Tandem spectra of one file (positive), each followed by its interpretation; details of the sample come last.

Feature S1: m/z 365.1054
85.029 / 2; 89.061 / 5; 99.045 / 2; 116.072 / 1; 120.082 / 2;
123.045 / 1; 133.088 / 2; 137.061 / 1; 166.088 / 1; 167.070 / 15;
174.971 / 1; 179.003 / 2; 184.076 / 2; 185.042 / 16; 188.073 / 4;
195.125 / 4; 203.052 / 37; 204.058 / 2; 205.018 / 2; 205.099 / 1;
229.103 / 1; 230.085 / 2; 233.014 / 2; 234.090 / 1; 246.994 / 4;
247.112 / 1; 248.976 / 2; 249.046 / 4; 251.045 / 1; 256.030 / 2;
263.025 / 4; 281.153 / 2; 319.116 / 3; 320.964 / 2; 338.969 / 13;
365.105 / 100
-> C12H22NaO11+; most likely C12H22O11 as [M+Na]+. No structure assigned. Observed at 34 s.
Annotated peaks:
m/z 85.029 C4H5O2+
m/z 167.070 C9H11O3+
m/z 185.042 C6H10NaO5+
m/z 203.052 C6H12NaO6+
m/z 205.018 C3H9O10+
m/z 233.014 C4H9O11+
m/z 249.046 C5H13O11+
m/z 365.105 C12H22NaO11+ (precursor)

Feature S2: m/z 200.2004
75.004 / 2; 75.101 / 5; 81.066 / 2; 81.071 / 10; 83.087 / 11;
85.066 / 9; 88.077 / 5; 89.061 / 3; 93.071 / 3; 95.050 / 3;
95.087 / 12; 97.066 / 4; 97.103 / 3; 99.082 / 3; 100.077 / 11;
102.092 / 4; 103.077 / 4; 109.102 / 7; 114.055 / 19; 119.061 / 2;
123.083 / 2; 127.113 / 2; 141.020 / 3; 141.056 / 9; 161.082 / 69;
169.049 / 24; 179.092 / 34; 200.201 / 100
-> Tentative composition C12H26NO+. This scan alone may not settle the call. Much of the strong signal is not assigned to this ion. Observed at 14 s.

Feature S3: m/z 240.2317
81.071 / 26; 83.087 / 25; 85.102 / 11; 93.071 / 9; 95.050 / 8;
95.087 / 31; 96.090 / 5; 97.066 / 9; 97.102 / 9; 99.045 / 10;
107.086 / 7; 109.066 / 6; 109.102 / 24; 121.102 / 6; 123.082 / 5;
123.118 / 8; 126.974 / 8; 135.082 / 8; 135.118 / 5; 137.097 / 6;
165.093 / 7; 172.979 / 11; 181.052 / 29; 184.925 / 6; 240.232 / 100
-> Tentative composition C15H30NO+. Observed at 7 s.

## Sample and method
Listed for the study as a whole: Homo sapiens, environmental samples
Mass spectrometer: Orbitrap (Q-Exactive)
Study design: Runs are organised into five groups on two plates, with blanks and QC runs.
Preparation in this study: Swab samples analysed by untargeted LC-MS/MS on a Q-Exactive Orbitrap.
Material: swab
Repository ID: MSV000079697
